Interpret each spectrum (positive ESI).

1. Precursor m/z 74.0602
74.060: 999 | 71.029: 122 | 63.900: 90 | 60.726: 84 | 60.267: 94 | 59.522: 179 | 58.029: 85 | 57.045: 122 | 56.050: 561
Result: The ion is C3H8NO+. Possibly formed in the source. Retention time: 6.8 min.

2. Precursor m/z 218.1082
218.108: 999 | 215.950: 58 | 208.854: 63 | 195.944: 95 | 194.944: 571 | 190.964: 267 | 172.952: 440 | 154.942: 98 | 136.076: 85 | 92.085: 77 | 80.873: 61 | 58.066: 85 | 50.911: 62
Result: Unassigned. Retention time: 6.7 min.

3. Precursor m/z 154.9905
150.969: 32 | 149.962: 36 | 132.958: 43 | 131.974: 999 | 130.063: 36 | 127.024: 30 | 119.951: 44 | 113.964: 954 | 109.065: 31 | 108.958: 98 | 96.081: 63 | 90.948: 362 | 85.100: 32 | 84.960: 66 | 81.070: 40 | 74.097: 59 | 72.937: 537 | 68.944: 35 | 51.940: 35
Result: Likely inorganic or metal-containing ion. Retention time: 6.8 min.

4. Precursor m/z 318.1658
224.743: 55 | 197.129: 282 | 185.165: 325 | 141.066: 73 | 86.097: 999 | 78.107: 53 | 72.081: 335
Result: Tentative composition C13H24N3O6+. This spectrum alone may not be enough to confirm it. Retention time: 6.7 min.

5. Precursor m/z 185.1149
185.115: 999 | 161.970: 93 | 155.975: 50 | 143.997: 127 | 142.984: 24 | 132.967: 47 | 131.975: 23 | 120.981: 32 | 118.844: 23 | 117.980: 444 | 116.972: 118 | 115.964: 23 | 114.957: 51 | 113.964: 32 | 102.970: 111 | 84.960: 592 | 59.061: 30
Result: Likely inorganic or metal-containing ion. Retention time: 6.6 min.

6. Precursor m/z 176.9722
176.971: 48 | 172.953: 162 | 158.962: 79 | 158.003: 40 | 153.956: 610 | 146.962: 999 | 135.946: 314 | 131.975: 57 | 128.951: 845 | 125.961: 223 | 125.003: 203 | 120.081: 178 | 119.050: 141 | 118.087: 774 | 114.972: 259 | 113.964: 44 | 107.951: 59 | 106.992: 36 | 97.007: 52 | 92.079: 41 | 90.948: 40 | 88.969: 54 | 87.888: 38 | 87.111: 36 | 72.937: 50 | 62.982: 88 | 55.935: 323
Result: Likely inorganic or metal-containing ion. Retention time: 6.9 min.

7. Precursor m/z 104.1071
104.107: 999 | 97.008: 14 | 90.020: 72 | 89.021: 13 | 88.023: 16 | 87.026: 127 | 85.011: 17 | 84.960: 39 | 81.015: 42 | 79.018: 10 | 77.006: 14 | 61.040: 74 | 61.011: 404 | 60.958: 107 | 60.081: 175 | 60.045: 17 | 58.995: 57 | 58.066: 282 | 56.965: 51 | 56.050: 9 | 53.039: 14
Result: C5H14NO+; most likely C5H14NO as [M]+. No structure assigned. Retention time: 6.6 min.

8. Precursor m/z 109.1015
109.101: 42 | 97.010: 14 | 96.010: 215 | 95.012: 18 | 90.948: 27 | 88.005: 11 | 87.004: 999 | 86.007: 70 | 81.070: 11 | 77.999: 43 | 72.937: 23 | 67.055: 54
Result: Tentative composition C8H13+. This spectrum alone may not be enough to confirm it. Much of the strong signal is not assigned to this ion. Retention time: 6.7 min.

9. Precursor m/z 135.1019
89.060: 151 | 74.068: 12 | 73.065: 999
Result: Likely 2-(2-Ethoxyethoxy)ethanol, CCOCCOCCO (C6H14O3, [M+H]+). Retention time: 6.8 min.
Chance of each structure for C6H14O3 [M+H]+: 2-(2-Ethoxyethoxy)ethanol, CCOCCOCCO: 80%; not listed: 20%

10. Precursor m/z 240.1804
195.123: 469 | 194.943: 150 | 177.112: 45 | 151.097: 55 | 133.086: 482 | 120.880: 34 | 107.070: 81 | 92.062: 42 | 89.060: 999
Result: Likely 3,6,9,12-Tetraoxatetradecan-1-ol, CCOCCOCCOCCOCCO (C10H22O5, [M+NH4]+). Retention time: 6.7 min.
Chance of each structure for C10H22O5 [M+NH4]+: 3,6,9,12-Tetraoxatetradecan-1-ol, CCOCCOCCOCCOCCO: 75%; not listed: 25%

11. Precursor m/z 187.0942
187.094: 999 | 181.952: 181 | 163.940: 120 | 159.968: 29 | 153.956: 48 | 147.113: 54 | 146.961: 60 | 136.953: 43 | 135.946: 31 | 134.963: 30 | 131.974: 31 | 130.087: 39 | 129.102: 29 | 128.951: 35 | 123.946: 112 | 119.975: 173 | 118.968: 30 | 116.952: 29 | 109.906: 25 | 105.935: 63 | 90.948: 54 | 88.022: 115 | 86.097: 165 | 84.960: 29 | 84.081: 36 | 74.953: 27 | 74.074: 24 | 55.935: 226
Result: Unknown. Retention time: 6.9 min.

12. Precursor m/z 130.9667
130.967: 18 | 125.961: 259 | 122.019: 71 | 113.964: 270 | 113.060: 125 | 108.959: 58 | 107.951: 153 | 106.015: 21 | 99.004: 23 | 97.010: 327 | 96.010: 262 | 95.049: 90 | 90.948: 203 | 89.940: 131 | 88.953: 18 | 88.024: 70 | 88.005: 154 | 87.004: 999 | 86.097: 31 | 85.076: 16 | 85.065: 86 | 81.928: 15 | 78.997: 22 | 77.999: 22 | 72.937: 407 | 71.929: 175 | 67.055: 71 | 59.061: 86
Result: Reads as iron adduct ion (FeC2H5NO2+). Retention time: 6.9 min.

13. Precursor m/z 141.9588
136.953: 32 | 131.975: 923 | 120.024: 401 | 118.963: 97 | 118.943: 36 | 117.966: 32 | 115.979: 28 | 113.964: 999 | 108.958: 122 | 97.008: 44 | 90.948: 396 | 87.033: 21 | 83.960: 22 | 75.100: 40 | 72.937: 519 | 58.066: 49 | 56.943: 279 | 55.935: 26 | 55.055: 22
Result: Likely inorganic or metal-containing ion. Retention time: 6.9 min.

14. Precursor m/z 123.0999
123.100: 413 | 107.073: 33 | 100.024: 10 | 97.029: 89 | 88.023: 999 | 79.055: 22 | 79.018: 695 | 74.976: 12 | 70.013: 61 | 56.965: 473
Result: Unknown. Retention time: 6.9 min.

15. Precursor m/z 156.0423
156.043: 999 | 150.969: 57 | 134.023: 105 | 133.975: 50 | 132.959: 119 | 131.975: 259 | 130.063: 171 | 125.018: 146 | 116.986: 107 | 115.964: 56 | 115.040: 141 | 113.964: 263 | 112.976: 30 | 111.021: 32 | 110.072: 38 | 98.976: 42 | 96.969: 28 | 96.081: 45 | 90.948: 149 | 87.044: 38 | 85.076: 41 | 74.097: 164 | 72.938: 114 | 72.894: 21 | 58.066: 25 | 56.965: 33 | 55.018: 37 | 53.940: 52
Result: Precursor loses CH3NO to 111.021, C3H9N to 96.969. Retention time: 6.8 min.

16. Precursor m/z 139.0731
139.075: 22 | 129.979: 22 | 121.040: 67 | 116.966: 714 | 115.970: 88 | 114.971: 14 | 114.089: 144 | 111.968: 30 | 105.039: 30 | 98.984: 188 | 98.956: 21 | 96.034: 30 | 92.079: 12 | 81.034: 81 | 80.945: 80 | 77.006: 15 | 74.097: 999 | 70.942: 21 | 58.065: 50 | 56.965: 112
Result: Not annotated. Retention time: 6.6 min.

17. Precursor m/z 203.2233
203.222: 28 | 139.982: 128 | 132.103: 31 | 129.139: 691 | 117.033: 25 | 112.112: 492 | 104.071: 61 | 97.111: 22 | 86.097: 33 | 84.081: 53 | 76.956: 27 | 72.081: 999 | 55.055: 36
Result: C10H27N4+; most likely C10H26N4 as [M+H]+. No structure assigned. Class: Organonitrogen compounds. Retention time: 6.8 min.
Chance of each structure for C10H26N4 [M+H]+: Spermine, NCCCNCCCCNCCCN: 30%; not listed: 70%

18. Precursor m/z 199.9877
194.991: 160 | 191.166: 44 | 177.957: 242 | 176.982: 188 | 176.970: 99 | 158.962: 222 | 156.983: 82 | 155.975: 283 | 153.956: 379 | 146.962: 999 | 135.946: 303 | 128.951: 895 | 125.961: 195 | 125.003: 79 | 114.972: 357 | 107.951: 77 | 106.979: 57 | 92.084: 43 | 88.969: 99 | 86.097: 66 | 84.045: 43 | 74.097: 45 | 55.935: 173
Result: Likely inorganic or metal-containing ion. Retention time: 6.7 min.

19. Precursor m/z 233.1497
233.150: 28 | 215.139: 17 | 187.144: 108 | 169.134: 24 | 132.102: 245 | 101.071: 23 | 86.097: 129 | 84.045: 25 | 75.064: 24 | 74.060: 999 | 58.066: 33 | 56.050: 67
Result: C10H21N2O4+; most likely C10H20N2O4 as [M+H]+. No structure assigned. Class: Carboxylic acids and derivatives. Retention time: 6.8 min.
Chance of each structure for C10H20N2O4 [M+H]+: Threonylleucine, CC(C)CC(NC(=O)C(N)C(C)O)C(=O)O: 30%; Thr-Ile, CCC(C)C(NC(=O)C(N)C(C)O)C(=O)O: 10%; not listed: 60%

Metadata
Method: positive mode, data-dependent MS2, Q Exactive
Run type: pooled QC
Dataset: Metabolomics Workbench ST000288 - GNPS - Metabolomic profiling of AML Cell Lines
Keywords: Metabolomics Workbench, ST000288, In vitro study
